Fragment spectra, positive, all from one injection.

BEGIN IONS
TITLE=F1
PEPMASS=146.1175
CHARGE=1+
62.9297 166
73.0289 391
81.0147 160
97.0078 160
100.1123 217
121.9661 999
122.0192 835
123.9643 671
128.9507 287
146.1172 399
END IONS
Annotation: Tentative composition C7H16NO2+. Some main peaks are unassigned, so the spectrum may be mixed. It comes off at 2131 s.

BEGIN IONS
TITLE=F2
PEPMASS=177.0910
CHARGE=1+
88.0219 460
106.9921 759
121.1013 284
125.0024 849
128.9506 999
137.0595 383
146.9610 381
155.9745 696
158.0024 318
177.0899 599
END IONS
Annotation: Tentative composition C11H13O2+. Some main peaks are unassigned, so the spectrum may be mixed. It comes off at 2141 s.

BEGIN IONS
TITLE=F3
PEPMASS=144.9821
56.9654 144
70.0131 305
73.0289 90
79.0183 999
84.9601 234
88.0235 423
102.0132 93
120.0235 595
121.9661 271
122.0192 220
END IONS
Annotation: Mass differences fit C2H4O2 to 84.9601. No formula scored well. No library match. It comes off at 2137 s.

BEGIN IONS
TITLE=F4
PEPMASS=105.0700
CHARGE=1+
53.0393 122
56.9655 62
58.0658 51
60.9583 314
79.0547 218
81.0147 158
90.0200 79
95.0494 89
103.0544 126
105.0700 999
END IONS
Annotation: Composition C8H9+; not identified further. It comes off at 2126 s.

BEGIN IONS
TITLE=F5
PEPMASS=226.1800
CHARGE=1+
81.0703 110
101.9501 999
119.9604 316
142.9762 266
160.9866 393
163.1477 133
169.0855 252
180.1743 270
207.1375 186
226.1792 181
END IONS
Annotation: Tentative composition C13H24NO2+. Some main peaks are unassigned, so the spectrum may be mixed. It comes off at 2142 s.

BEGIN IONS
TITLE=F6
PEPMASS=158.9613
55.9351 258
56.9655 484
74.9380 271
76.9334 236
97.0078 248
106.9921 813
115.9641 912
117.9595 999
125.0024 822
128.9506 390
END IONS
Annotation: Likely inorganic or metal-containing ion. Estimated probability 0.80. It comes off at 2136 s.

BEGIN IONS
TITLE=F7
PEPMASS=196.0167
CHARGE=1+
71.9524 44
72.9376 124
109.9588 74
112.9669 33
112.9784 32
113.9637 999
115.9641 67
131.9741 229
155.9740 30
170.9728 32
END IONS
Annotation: Likely inorganic or metal-containing ion. Estimated probability 0.80. It comes off at 2129 s.

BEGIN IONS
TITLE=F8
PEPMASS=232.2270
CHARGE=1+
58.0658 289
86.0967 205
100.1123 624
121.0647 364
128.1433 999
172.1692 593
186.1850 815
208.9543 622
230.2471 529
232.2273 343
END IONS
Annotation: Tentative composition C13H30NO2+. Estimated probability 0.79. It comes off at 2126 s.
Peaks: 58.0658 C3H8N+; 86.0967 C5H12N+; 100.1123 C6H14N+; 128.1433 C8H18N+; 172.1692 C10H22NO+ (loss of C3H8O); 186.1850 C11H24NO+ (loss of C2H6O); 232.2273 precursor

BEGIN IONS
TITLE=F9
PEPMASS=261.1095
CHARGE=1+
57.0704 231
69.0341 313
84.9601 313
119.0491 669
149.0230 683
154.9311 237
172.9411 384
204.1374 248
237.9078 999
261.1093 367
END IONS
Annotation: Tentative composition C13H18NaO4+. Some main peaks are unassigned, so the spectrum may be mixed. It comes off at 2124 s.

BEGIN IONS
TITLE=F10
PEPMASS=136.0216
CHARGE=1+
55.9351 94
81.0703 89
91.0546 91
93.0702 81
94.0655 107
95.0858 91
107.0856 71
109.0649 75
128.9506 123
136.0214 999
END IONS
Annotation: Tentative composition C7H6NS+. This spectrum alone may not be enough to confirm it. It comes off at 2139 s.

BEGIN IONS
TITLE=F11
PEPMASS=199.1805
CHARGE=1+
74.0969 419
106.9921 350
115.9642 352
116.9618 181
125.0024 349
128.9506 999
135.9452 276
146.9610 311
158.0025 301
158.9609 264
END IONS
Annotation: Ion C11H23N2O+, likely [M+H]+ of C11H22N2O; structure open. Some main peaks are unassigned, so the spectrum may be mixed. It comes off at 2134 s.

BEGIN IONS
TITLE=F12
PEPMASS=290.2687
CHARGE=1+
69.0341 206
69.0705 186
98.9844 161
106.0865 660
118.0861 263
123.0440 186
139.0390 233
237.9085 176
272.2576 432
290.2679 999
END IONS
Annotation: Tentative composition C16H36NO3+. Estimated probability 0.87. It comes off at 2128 s.
Peaks: 69.0341 C4H5O+; 69.0705 C5H9+; 106.0865 C4H12NO2+; 118.0861 C5H12NO2+; 290.2679 precursor

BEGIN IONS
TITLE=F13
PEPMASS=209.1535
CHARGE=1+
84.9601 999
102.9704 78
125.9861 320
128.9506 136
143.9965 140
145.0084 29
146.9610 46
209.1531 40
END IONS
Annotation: Tentative composition C13H21O2+. This spectrum alone may not be enough to confirm it. Some main peaks are unassigned, so the spectrum may be mixed. It comes off at 2132 s.

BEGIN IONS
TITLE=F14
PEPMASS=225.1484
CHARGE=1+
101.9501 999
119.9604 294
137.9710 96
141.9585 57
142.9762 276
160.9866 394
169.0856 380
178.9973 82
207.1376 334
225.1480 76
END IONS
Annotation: Tentative composition C13H21O3+. Some main peaks are unassigned, so the spectrum may be mixed. It comes off at 2137 s.

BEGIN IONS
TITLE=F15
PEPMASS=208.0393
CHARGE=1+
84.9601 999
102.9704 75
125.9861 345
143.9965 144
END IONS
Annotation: Likely inorganic or metal-containing ion. Estimated probability 0.80. It comes off at 2127 s.

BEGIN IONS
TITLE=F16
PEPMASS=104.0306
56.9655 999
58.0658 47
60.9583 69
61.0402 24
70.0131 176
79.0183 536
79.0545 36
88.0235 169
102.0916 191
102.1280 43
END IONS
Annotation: No formula scored well. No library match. It comes off at 2136 s.

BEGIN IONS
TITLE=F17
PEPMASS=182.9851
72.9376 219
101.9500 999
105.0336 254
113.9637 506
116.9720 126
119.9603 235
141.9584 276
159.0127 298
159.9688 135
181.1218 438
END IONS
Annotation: Likely inorganic or metal-containing ion. Estimated probability 0.80. It comes off at 2134 s.

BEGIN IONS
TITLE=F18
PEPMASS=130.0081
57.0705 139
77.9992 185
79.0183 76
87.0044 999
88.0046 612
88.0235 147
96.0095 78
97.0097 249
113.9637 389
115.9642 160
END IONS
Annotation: No formula scored well. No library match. It comes off at 2127 s.

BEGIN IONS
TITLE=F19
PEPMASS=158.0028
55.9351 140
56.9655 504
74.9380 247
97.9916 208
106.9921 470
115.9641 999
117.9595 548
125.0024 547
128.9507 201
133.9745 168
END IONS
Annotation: Likely inorganic or metal-containing ion. Estimated probability 0.80. It comes off at 2137 s.

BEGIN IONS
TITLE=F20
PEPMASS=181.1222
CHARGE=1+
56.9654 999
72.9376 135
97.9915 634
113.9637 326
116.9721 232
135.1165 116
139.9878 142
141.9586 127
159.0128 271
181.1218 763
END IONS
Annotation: Tentative composition C11H17O2+. This spectrum alone may not be enough to confirm it. Some main peaks are unassigned, so the spectrum may be mixed. It comes off at 2137 s.

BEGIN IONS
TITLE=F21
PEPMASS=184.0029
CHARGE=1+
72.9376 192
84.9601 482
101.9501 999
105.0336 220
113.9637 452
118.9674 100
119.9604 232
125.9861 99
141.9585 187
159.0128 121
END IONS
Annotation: Likely inorganic or metal-containing ion. Estimated probability 0.80. It comes off at 2125 s.

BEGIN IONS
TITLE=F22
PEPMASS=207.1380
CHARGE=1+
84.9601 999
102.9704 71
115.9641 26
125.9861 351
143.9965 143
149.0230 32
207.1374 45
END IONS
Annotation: Tentative composition C13H19O2+. This ion alone may not settle the call. Some main peaks are unassigned, so the spectrum may be mixed. It comes off at 2138 s.

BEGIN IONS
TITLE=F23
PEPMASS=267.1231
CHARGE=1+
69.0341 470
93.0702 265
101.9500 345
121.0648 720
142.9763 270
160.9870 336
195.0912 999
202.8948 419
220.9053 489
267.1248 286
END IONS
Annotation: Ion C14H19O5+, likely [M+H]+ of C14H18O5; structure open. It comes off at 2138 s.

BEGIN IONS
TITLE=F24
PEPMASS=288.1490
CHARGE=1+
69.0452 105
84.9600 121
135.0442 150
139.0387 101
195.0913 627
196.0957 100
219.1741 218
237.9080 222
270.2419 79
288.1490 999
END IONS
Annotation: Ion C19H18N3+, likely [M+H]+ of C19H17N3; structure open. It comes off at 2134 s.

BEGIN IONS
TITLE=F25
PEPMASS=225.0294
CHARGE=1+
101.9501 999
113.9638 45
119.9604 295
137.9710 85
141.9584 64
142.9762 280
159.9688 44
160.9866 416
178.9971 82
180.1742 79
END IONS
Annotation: Likely inorganic or metal-containing ion. Estimated probability 0.80. It comes off at 2131 s.

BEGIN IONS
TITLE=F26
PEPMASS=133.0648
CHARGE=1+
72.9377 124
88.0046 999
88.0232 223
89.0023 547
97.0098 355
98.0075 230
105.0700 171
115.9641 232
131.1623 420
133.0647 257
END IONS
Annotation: Tentative composition C9H9O+. This spectrum alone may not be enough to confirm it. Some main peaks are unassigned, so the spectrum may be mixed. It comes off at 2137 s.

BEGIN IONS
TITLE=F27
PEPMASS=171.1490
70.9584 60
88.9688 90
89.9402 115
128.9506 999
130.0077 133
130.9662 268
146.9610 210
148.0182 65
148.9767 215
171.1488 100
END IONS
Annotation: Tentative composition C9H19N2O+. This spectrum alone may not be enough to confirm it. Some main peaks are unassigned, so the spectrum may be mixed. It comes off at 2135 s.

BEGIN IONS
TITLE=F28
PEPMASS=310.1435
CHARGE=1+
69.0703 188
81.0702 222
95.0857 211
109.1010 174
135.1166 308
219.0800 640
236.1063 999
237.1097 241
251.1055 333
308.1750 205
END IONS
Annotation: Tentative composition C19H20NO3+. Estimated probability 0.58. It comes off at 2125 s.
Peaks: 69.0703 C5H9+; 81.0702 C6H9+; 95.0857 C7H11+; 109.1010 C8H13+; 135.1166 C10H15+; 219.0800 C16H11O+ (loss of C3H9NO2); 236.1063 C16H14NO+ (loss of C3H6O2)

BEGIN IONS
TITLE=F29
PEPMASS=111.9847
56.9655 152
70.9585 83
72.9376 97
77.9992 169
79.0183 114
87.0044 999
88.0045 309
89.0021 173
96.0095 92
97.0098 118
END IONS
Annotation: No formula scored well. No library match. It comes off at 2131 s.

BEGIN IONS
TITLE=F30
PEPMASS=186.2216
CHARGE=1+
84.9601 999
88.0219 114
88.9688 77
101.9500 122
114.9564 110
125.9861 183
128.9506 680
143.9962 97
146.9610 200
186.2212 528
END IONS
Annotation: Likely inorganic or metal-containing ion. Estimated probability 0.80. It comes off at 2129 s.

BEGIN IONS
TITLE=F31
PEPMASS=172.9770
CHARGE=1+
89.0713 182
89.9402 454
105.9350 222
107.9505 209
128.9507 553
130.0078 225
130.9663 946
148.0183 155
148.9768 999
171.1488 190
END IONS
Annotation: Likely inorganic or metal-containing ion. Estimated probability 0.80. It comes off at 2138 s.

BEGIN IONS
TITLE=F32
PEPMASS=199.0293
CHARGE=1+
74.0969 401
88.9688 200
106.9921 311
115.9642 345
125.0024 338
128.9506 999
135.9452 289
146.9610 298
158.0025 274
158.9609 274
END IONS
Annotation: Likely inorganic or metal-containing ion. Estimated probability 0.80. It comes off at 2133 s.

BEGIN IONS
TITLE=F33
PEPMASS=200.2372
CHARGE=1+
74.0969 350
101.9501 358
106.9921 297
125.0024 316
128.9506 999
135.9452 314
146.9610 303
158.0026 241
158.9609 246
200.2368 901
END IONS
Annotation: Tentative composition C13H30N+. Some main peaks are unassigned, so the spectrum may be mixed. It comes off at 2137 s.

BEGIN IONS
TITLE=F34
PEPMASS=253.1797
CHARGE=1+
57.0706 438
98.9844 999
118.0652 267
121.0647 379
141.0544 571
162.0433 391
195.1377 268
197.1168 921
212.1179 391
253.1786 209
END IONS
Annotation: Ion C15H25O3+, likely [M+H]+ of C15H24O3; structure open. Estimated probability 0.72. It comes off at 2132 s.
Peaks: 57.0706 C4H9+; 121.0647 C8H9O+; 141.0544 C7H9O3+; 195.1377 C12H19O2+ (loss of C3H6O); 197.1168 C11H17O3+ (loss of C4H8); 253.1786 precursor

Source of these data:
Organism: Nelumbo nucifera
Instrument: Q Exactive
Study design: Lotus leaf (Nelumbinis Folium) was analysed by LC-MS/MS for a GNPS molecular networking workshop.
This injection: method: Q Exactive; material: leaf
Project: Workshop molecular network
